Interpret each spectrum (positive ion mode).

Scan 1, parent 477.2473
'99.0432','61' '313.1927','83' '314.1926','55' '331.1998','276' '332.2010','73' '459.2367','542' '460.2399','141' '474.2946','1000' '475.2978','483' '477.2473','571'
Ion formula C26H37O8+; adduct and structure open. A better scan would help confirm this. Much of the strong signal is not assigned to this ion. Retention 230 s.

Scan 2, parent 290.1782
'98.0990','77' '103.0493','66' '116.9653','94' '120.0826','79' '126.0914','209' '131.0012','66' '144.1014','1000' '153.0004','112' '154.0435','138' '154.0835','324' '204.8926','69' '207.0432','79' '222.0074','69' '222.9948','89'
Low-mass fragments fit 126.0914 C7H12NO+. No formula scored well. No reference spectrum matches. Retention 76 s.

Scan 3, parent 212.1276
'78.9648','47' '91.0538','41'[C7H7+] '117.0871','33' '125.9837','28' '138.1270','129'[C9H16N+ (loss of C2H2O3)] '139.1291','65' '148.1156','31' '154.1586','29' '166.1209','667'[C10H16NO+ (loss of CH2O2)] '167.1261','96' '212.1261','1000'[C11H18NO3+ (precursor)]
Likely formula C11H17NO3 ([M+H]+, ion C11H18NO3+). A better scan would help confirm this. (p = 0.78). Retention 197 s.

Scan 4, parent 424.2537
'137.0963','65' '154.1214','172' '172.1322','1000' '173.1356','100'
Formula candidates: C19H38NO9+, score 0.58; C23H38NO4S+, score 0.17. Assuming C19H38NO9+: fragments: 172.1322 C9H18NO2+, 154.1214 C9H16NO+, 137.0963 C9H13O+. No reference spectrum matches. Retention 105 s.

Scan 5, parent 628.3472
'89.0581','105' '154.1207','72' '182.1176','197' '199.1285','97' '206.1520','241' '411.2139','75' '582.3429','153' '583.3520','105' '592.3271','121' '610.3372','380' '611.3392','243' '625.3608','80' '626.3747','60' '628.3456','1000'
Neutral losses: H2O to 610.3372. Low-mass fragments fit 89.0581 C4H9O2+. Possible markers: 89.0581 (polyethylene glycol unit). No formula scored well. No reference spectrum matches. Retention 248 s.

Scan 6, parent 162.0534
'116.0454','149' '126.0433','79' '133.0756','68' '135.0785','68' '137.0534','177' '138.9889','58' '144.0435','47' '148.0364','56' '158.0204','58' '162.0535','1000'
Tentative composition C9H8NO2+. A better scan would help confirm this. Retention 146 s.

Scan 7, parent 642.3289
'87.0452','167' '154.1225','318'[C9H16NO+] '177.1132','148' '223.1095','116'[C16H15O+] '248.1269','205'[C14H18NO3+] '453.1899','141'[C27H25N4O3+] '588.3024','143'[C34H42N3O6+ (loss of C2H2N2)] '589.2972','145'[C33H41N4O6+ (loss of C3H3N)] '606.3033','818'[C36H40N5O4+ (loss of 2 H2O)] '607.3115','421'[C36H41N5O4+•] '608.3164','202' '624.3179','1000'[C36H42N5O5+ (loss of H2O)] '625.3243','189'[C36H43N5O5+•] '642.3281','736'[C36H44N5O6+ (precursor)]
Tentative composition C36H44N5O6+. (p = 0.55). Retention 271 s.

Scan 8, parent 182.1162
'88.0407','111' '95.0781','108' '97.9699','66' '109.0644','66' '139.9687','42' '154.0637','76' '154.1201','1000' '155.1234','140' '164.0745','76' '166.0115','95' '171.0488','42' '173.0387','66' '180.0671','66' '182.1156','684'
Tentative composition C10H16NO2+. Retention 174 s.

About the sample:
Organism: Homo sapiens
MS platform: maXis
Study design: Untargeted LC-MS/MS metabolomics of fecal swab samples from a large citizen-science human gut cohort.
Clinical group: unhealthy (not otherwise specified)
Material: feces
Extract: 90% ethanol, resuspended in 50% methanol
Title: AmericanGut3K dataset
